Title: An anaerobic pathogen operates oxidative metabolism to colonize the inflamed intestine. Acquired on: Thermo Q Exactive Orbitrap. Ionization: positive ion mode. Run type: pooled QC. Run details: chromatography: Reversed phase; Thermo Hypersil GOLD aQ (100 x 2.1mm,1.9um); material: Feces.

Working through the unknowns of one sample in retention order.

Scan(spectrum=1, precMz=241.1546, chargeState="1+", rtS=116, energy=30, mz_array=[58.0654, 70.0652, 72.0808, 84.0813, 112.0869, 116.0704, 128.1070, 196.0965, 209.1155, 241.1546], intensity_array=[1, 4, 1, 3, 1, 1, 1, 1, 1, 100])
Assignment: [M+H]+ of C12H20N2O3; best candidate, uncertain: CN1CCCC(C(=O)N2CCCC2C(=O)O)C1.
Assigned peaks: 58.0654: C3H8N+; 70.0652: C4H8N+; 72.0808: C4H10N+; 84.0813: C5H10N+; 116.0704: C5H10NO2+; 128.1070: C7H14NO+; 196.0965: C10H14NO3+; 241.1546: precursor
Possible structures for C12H20N2O3 [M+H]+ (probability): CN1CCCC(C(=O)N2CCCC2C(=O)O)C1 0.53; other 0.47

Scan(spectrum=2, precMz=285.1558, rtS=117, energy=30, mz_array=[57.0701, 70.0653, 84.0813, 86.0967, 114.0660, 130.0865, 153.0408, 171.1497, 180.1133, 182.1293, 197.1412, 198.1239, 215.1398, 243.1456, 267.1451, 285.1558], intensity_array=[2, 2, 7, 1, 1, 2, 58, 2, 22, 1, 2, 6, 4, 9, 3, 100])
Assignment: Ion formula probably C12H21N4O4+.
Assigned peaks: 84.0813: C5H10N+; 130.0865: C6H12NO2+; 153.0408: C5H5N4O2+; 180.1133: C9H14N3O+; 198.1239: C9H16N3O2+; 215.1398: C10H19N2O3+; 243.1456: C10H19N4O3+; 267.1451: C12H19N4O3+; 285.1558: precursor

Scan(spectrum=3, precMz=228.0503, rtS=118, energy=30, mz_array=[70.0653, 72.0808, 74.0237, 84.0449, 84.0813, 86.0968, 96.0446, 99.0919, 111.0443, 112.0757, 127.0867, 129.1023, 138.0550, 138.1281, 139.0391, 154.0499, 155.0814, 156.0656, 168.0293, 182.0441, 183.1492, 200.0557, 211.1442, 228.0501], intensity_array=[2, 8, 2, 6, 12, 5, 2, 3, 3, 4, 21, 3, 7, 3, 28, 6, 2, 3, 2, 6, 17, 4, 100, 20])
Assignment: The ion is C9H10NO6+. This scan alone may not settle the call. The spectrum may be mixed.

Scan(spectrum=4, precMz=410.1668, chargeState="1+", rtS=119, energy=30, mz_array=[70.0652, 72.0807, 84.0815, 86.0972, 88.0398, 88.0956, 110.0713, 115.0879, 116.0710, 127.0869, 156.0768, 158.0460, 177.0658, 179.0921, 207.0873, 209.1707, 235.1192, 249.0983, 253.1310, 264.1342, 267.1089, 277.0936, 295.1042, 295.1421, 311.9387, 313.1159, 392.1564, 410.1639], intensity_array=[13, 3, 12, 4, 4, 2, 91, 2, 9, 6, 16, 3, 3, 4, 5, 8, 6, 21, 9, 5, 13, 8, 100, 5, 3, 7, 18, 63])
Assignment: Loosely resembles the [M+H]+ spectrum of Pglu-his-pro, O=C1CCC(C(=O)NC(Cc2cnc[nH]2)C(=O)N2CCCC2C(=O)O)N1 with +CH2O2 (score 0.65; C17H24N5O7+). Tentative formulas, best first: C17H24N5O7+ 0.77. The first would be C17H23N5O7 as [M+H]+. Assuming C17H24N5O7+: fragments: 392.1564 C17H22N5O6+, 295.1042 C12H15N4O5+, 277.0936 C12H13N4O4+, 267.1089 C11H15N4O4+, 264.1342 C13H18N3O3+, 249.0983 C11H13N4O3+, 235.1192 C11H15N4O2+, 156.0768 C6H10N3O2+, 127.0869 C6H11N2O+, 116.0710 C5H10NO2+, 110.0713 C5H8N3+, 88.0398 C3H6NO2+, 84.0815 C5H10N+, 70.0652 C4H8N+. Precursor loses H2O to 392.1564.

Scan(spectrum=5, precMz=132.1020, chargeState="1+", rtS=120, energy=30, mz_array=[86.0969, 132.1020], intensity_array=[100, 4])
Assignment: Ion C6H14NO2+, likely [M+H]+ of C6H13NO2; structure open. Class: Carboxylic acids and derivatives.
Assigned peaks: 86.0969: C5H12N+; 132.1020: precursor
Possible structures for C6H13NO2 [M+H]+ (probability): Leucine, CC(C)CC(N)C(=O)O 0.30; Isoleucine, CCC(C)C(N)C(=O)O 0.05; other 0.65

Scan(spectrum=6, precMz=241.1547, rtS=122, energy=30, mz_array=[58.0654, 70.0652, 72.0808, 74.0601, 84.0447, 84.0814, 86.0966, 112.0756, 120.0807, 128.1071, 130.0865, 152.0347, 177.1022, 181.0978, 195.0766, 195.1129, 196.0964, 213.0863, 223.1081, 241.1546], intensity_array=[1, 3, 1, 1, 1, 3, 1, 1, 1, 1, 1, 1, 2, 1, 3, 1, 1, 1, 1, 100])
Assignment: Ion formula probably C12H21N2O3+.
Assigned peaks: 58.0654: C3H8N+; 70.0652: C4H8N+; 72.0808: C4H10N+; 74.0601: C3H8NO+; 84.0447: C4H6NO+; 84.0814: C5H10N+; 86.0966: C5H12N+; 112.0756: C6H10NO+; 120.0807: C8H10N+; 128.1071: C7H14NO+; 130.0865: C6H12NO2+; 177.1022: C10H13N2O+; 181.0978: C9H13N2O2+; 195.1129: C10H15N2O2+; 196.0964: C10H14NO3+; 241.1546: precursor

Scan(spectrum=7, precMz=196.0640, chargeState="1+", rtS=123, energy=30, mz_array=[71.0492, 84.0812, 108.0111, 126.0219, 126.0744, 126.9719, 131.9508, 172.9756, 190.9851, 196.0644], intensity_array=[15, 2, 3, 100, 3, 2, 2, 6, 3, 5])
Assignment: Ion formula probably C6H14NO4S+. The call may need more than this one scan.
Assigned peaks: 71.0492: C4H7O+; 126.0219: C2H8NO3S+; 196.0644: precursor
Possible structures for C6H13NO4S [M+H]+ (probability): 2-(butanoylamino)ethanesulfonic acid, CCCC(=O)NCCS(=O)(=O)O (in silico) 0.10; other 0.90

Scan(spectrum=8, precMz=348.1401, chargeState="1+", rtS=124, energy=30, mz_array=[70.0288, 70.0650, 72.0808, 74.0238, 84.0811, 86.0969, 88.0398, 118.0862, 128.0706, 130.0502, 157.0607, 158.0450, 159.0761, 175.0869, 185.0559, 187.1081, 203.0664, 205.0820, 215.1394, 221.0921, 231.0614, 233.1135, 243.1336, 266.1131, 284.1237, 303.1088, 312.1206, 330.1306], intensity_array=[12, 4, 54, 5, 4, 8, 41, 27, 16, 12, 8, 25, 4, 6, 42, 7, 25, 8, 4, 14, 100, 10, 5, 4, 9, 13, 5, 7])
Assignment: [M+H]+ of C13H21N3O8; a weak lead is Asp-Asp-Val, CC(C)C(NC(=O)C(CC(=O)O)NC(=O)C(N)CC(=O)O)C(=O)O or something close to it.
Assigned peaks: 70.0288: C3H4NO+; 70.0650: C4H8N+; 72.0808: C4H10N+; 74.0238: C2H4NO2+; 84.0811: C5H10N+; 86.0969: C5H12N+; 88.0398: C3H6NO2+; 118.0862: C5H12NO2+; 128.0706: C6H10NO2+; 130.0502: C5H8NO3+; 157.0607: C6H9N2O3+; 158.0450: C6H8NO4+; 159.0761: C6H11N2O3+; 175.0869: C10H11N2O+; 185.0559: C7H9N2O4+; 187.1081: C8H15N2O3+; 203.0664: C7H11N2O5+; 205.0820: C7H13N2O5+; 215.1394: C10H19N2O3+; 221.0921: C11H13N2O3+; 231.0614: C8H11N2O6+; 233.1135: C9H17N2O5+; 243.1336: C11H19N2O4+; 284.1237: C12H18N3O5+; 330.1306: C13H20N3O7+
Possible structures for C13H21N3O8 [M+H]+ (probability): Asp-Asp-Val, CC(C)C(NC(=O)C(CC(=O)O)NC(=O)C(N)CC(=O)O)C(=O)O 0.42; other 0.58
